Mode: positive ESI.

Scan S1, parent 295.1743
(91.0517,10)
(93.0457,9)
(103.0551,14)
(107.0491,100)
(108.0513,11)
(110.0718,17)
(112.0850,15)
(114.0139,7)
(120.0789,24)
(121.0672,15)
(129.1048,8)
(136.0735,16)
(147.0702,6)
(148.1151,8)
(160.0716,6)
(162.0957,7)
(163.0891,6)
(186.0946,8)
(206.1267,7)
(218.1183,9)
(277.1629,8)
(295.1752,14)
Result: Tentative formulas, best first: C14H23N4O3+ 0.26. Observed at 2.6 min.

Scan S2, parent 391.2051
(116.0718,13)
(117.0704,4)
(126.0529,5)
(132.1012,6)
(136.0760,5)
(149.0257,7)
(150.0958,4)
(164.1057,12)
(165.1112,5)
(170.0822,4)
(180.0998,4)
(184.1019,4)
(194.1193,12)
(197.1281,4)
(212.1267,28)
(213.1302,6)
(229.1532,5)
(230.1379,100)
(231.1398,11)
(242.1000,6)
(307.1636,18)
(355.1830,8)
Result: Likely formula C17H30N2O8 ([M+H]+, ion C17H31N2O8+). Likely class: Carboxylic acids and derivatives. Observed at 2.7 min.
Candidates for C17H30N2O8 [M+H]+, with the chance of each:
CC(C)CC(NCC(=O)C(O)C(O)C(O)CO)C(=O)N1CCCC1C(=O)O (in silico): 0.17
CCC(C)C(NCC(=O)C(O)C(O)C(O)CO)C(=O)N1CCCC1C(=O)O (in silico): 0.03
other: 0.80
Annotated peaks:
126.0529 = C6H8NO2+
132.1012 = C6H14NO2+
136.0760 = C8H10NO+
164.1057 = C10H14NO+
180.0998 = C10H14NO2+
212.1267 = C11H18NO3+
229.1532 = C11H21N2O3+
230.1379 = C11H20NO4+
242.1000 = C11H16NO5+
307.1636 = C16H23N2O4+
355.1830 = C17H27N2O6+

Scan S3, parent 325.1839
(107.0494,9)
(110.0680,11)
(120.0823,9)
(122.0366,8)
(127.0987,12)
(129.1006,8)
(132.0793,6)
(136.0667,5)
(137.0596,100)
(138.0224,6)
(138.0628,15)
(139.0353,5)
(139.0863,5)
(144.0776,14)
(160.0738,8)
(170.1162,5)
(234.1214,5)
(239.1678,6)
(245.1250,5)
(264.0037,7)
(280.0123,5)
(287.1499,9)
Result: Fragments with one fitting formula: 107.0494 C7H7O+. Observed at 2.7 min.

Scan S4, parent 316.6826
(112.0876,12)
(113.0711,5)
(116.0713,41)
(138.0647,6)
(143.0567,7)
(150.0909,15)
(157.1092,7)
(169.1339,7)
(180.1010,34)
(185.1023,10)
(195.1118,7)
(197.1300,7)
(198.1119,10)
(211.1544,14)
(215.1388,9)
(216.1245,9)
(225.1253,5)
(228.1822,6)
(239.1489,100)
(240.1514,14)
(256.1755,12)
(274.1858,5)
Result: Fragments with one fitting formula: 116.0713 C5H10NO2+, 113.0711 C5H9N2O+. Observed at 2.9 min.

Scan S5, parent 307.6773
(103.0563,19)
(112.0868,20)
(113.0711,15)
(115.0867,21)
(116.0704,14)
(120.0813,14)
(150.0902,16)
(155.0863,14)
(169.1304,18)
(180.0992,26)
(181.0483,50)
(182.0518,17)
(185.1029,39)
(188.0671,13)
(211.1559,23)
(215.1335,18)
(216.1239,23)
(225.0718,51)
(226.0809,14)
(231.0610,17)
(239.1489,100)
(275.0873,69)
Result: Not annotated. Observed at 2.9 min.

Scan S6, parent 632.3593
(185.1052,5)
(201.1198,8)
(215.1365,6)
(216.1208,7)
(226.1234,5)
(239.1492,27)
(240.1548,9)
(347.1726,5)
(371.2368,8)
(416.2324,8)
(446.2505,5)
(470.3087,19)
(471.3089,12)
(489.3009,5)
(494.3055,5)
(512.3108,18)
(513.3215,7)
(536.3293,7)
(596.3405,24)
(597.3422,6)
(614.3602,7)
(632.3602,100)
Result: Mass differences fit 2 H2O to 596.3405, C6H10O5 to 470.3087. Observed at 2.9 min.

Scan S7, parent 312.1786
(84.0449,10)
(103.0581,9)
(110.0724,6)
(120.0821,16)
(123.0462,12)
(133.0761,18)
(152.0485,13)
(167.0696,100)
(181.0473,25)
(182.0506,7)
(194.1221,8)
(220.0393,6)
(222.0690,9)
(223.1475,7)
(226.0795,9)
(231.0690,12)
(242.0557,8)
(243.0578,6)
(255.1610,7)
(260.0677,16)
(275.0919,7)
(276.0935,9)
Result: Likely formula C16H25NO5 ([M+H]+, ion C16H26NO5+). Observed at 3.0 min.
Annotated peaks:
84.0449 = C4H6NO+
152.0485 = C11H6N+
167.0696 = C9H11O3+
181.0473 = C9H9O4+

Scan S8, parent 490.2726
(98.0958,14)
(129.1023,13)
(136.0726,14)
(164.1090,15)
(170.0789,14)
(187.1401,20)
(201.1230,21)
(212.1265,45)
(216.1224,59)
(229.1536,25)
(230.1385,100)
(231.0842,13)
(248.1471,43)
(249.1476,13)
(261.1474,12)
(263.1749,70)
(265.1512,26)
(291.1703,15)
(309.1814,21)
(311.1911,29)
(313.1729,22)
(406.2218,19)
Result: Fragments with one fitting formula: 98.0958 C6H12N+. Observed at 3.0 min.

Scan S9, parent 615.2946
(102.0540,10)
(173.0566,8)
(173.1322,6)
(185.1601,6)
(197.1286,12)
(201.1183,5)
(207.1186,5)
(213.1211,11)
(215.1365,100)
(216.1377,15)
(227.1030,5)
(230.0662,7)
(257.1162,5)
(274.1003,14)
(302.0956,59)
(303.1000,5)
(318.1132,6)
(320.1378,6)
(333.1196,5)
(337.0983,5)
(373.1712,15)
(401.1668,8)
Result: Fragments with one fitting formula: 173.1322 C13H17+, 102.0540 C4H8NO2+. Observed at 3.1 min.

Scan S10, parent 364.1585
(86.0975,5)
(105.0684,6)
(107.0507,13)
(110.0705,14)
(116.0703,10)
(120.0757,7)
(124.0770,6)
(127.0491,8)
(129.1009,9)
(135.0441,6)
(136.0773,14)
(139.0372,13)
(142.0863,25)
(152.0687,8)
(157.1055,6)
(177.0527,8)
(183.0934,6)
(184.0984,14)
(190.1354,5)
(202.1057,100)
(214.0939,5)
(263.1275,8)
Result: Tentative composition C15H26NO9+. Observed at 3.2 min.
Annotated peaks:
105.0684 = C8H9+
116.0703 = C5H10NO2+
135.0441 = C8H7O2+
139.0372 = C7H7O3+
142.0863 = C7H12NO2+
152.0687 = C8H10NO2+
177.0527 = C10H9O3+
202.1057 = C9H16NO4+

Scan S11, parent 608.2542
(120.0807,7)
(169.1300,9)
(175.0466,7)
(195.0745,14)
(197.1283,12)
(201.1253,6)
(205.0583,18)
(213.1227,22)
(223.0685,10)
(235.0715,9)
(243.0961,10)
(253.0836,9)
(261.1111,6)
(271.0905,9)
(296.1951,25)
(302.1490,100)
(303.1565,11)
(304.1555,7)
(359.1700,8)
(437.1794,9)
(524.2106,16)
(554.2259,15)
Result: Mass differences fit 3 H2O to 554.2259. Fragments with one fitting formula: 120.0807 C8H10N+. Observed at 3.3 min.

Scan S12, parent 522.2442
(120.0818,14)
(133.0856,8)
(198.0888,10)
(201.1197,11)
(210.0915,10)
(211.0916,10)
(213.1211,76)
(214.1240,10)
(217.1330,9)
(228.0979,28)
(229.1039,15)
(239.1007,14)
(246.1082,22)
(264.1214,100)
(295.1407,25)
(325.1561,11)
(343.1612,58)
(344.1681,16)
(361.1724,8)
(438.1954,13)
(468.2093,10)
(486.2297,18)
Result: No annotation. Observed at 3.3 min.

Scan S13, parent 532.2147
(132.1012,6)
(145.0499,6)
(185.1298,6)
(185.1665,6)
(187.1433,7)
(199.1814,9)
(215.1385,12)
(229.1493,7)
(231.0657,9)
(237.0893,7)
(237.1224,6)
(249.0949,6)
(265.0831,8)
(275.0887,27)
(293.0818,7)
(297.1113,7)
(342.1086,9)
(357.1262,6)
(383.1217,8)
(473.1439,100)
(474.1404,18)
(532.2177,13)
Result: Likely formula C27H34NO10 ([M]+, ion C27H34NO10+). This scan alone may not settle the call. Observed at 3.3 min.
Annotated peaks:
132.1012 = C6H14NO2+
145.0499 = C6H9O4+
231.0657 = C13H11O4+
237.0893 = C16H13O2+
249.0949 = C10H17O7+
265.0831 = C17H13O3+
275.0887 = C15H15O5+
297.1113 = C18H17O4+
473.1439 = C24H25O10+
474.1404 = C23H24NO10+
532.2177 = precursor

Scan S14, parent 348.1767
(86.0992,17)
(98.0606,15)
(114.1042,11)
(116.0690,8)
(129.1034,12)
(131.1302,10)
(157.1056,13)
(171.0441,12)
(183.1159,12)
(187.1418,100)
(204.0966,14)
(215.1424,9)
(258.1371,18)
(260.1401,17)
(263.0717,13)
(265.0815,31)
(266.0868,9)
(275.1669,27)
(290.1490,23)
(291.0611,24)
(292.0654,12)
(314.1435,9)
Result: Fragments with one fitting formula: 116.0690 C5H10NO2+, 98.0606 C5H8NO+. Observed at 3.3 min.

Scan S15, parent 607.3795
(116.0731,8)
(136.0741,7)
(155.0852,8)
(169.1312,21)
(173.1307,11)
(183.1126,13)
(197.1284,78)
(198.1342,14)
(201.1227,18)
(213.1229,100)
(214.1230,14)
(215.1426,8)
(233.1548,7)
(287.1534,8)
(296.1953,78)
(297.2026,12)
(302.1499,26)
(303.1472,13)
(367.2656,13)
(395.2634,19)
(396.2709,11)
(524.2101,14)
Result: [M+H]+ of C30H50N6O7; a weak lead is CC(C)C(NC(=O)C1CCCN1)C(=O)NC(C(=O)NC(C(=O)N1CCCC1C(=O)N1CCCC1C(=O)O)C(C)C)C(C)C or something close to it. Likely class: Polypeptides. Observed at 3.3 min.
Candidates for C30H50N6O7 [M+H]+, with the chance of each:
CC(C)C(NC(=O)C1CCCN1)C(=O)NC(C(=O)NC(C(=O)N1CCCC1C(=O)N1CCCC1C(=O)O)C(C)C)C(C)C: 0.58
CC(C)C(N)C(=O)N1CCCC1C(=O)NC(C(=O)NC(C(=O)N1CCCC1C(=O)N1CCCC1C(=O)O)C(C)C)C(C)C (in silico): 0.04
other: 0.38
Annotated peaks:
136.0741 = C8H10NO+
155.0852 = C12H11+
173.1307 = C13H17+
183.1126 = C9H15N2O2+
197.1284 = C10H17N2O2+
201.1227 = C9H17N2O3+
213.1229 = C10H17N2O3+
214.1230 = C14H16NO+
215.1426 = C15H19O+
296.1953 = C15H26N3O3+
303.1472 = C20H19N2O+
395.2634 = C20H35N4O4+

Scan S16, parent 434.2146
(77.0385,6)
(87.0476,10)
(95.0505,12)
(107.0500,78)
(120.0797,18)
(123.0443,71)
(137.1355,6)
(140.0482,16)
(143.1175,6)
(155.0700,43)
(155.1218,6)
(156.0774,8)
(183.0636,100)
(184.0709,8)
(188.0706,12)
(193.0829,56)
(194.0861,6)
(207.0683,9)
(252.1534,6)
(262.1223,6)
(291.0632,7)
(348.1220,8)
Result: Fragments with one fitting formula: 123.0443 C7H7O2+, 77.0385 C6H5+. Observed at 3.4 min.

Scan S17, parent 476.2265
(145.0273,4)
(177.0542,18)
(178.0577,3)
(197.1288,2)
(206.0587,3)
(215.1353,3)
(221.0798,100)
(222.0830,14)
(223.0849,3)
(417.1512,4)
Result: Tentative composition C25H34NO8+. Observed at 3.4 min.
Annotated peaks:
145.0273 = C9H5O2+
177.0542 = C10H9O3+
221.0798 = C12H13O4+

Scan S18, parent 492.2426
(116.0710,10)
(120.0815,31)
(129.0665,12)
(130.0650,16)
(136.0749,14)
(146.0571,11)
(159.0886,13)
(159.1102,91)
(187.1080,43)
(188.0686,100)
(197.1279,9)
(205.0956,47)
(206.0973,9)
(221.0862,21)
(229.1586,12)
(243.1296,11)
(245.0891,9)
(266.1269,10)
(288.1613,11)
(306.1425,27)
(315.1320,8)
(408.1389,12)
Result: Likely formula C23H33N5O7 ([M+H]+, ion C23H34N5O7+). This scan alone may not settle the call. Observed at 3.5 min.
Candidates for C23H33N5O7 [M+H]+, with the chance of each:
CC(C)C(NC(=O)C(N)CO)C(=O)NC(C(=O)NC(Cc1c[nH]c2ccccc12)C(=O)O)C(C)O (in silico): 0.16
other: 0.84
Annotated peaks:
116.0710 = C5H10NO2+
129.0665 = C5H9N2O2+
130.0650 = C9H8N+
136.0749 = C8H10NO+
187.1080 = C8H15N2O3+
188.0686 = C11H10NO2+
197.1279 = C10H17N2O2+
205.0956 = C11H13N2O2+
221.0862 = C6H13N4O5+
229.1586 = C16H21O+
243.1296 = C6H19N4O6+
266.1269 = C16H16N3O+
306.1425 = C15H20N3O4+
315.1320 = C17H19N2O4+

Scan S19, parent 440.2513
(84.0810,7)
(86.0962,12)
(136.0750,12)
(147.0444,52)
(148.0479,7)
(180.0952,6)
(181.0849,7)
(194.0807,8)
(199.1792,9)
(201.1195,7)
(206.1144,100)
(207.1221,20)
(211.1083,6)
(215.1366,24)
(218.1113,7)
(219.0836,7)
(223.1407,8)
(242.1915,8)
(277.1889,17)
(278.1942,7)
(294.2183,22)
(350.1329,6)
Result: Likely formula C25H33N3O4 ([M+H]+, ion C25H34N3O4+). Observed at 3.6 min.
Candidates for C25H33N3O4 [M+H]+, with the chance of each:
O=C(C=Cc1ccc(O)cc1)NCCCCNCCCNC(=O)CCc1ccc(O)cc1 (in silico): 0.18
other: 0.82
Annotated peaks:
84.0810 = C5H10N+
86.0962 = C5H12N+
136.0750 = C8H10NO+
147.0444 = C9H7O2+
181.0849 = C10H13O3+
194.0807 = C10H12NO3+
199.1792 = C11H23N2O+
211.1083 = C10H15N2O3+
215.1366 = C10H19N2O3+
218.1113 = C8H16N3O4+
277.1889 = C16H25N2O2+

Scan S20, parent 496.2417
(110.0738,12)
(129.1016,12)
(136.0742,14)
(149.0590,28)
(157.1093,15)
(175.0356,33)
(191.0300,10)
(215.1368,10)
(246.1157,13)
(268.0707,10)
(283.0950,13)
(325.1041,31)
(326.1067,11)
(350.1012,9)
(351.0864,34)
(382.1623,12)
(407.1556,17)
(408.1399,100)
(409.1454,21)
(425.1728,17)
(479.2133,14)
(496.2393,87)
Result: Tentative composition C27H34N3O6+. Observed at 3.6 min.
Candidates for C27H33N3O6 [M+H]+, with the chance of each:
COc1cc2cc(OC)c1C=CC(=O)NCCCCNCCCNC(=O)C=Cc1ccc(O)c(c1)O2: 0.07
COc1ccc2cc1Oc1cc(cc(OC)c1O)C=CC(=O)NCCCCNCCCNC(=O)C=C2: 0.03
other: 0.90
Annotated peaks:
129.1016 = C6H13N2O+
136.0742 = C8H10NO+
149.0590 = C9H9O2+
191.0300 = C5H7N2O6+
215.1368 = C10H19N2O3+
268.0707 = C14H10N3O3+
283.0950 = C17H15O4+
325.1041 = C19H17O5+
350.1012 = C20H16NO5+
351.0864 = C20H15O6+
382.1623 = C22H24NO5+
407.1556 = C23H23N2O5+
408.1399 = C23H22NO6+
479.2133 = C27H31N2O6+
496.2393 = precursor

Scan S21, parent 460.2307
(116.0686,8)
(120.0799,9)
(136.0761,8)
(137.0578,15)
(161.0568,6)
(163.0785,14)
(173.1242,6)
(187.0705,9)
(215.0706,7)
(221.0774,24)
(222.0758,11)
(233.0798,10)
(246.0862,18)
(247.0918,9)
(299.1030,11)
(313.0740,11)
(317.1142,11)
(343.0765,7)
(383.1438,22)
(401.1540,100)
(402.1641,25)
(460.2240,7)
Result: Tentative composition C25H34NO7+. Observed at 3.7 min.
Annotated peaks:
120.0799 = C8H10N+
136.0761 = C8H10NO+
137.0578 = C8H9O2+
215.0706 = C13H11O3+
222.0758 = C11H12NO4+
233.0798 = C13H13O4+
383.1438 = C22H23O6+
401.1540 = C22H25O7+

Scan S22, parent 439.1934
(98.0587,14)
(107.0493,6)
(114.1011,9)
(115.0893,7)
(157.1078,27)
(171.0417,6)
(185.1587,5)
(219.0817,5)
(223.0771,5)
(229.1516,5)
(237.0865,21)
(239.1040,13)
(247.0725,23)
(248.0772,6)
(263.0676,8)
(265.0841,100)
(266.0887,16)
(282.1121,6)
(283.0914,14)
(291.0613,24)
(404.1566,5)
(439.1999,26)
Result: [M+H]+ of C23H26N4O5; a weak lead is NC(N)=NCCCCNC(=O)C1c2cc(C=CC(=O)O)ccc2OC1c1ccc(O)cc1 or something close to it. Observed at 3.7 min.
Candidates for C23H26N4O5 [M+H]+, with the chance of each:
NC(N)=NCCCCNC(=O)C1c2cc(C=CC(=O)O)ccc2OC1c1ccc(O)cc1: 0.38
NC(N)=NCCCCNC(=O)C=Cc1ccc2c(c1)C(C(=O)O)C(c1ccc(O)cc1)O2: 0.07
N=C(N)NCCCCNC(=O)C1C(=Cc2ccc(O)cc2)C(=O)OC1c1ccc(O)cc1 (in silico): 0.03
other: 0.52
Annotated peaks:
98.0587 = C5H8NO+
107.0493 = C7H7O+
114.1011 = C5H12N3+
157.1078 = C6H13N4O+
229.1516 = C11H21N2O3+
237.0865 = C11H13N2O4+
263.0676 = C17H11O3+
265.0841 = C17H13O3+
282.1121 = C17H16NO3+
404.1566 = C23H22N3O4+
439.1999 = precursor

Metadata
Listed for the study as a whole: Homo sapiens, Bacteria
Instrument: Orbitrap Fusion
Study design: Fecal samples from patients with ulcerative colitis of varying endoscopic severity were profiled by metabolomics and TMT metaproteomics. The design compares severity groups (UC 1 to 5) based on clinical endoscopic scores.
Preparation in this study: Fecal samples; TMT MS3 quantitative proteomics on Orbitrap Fusion; metabolomics by LC-MS/MS on Bruker Maxis qTOF.
Dataset: UC Severity Multiomics MSV000082094
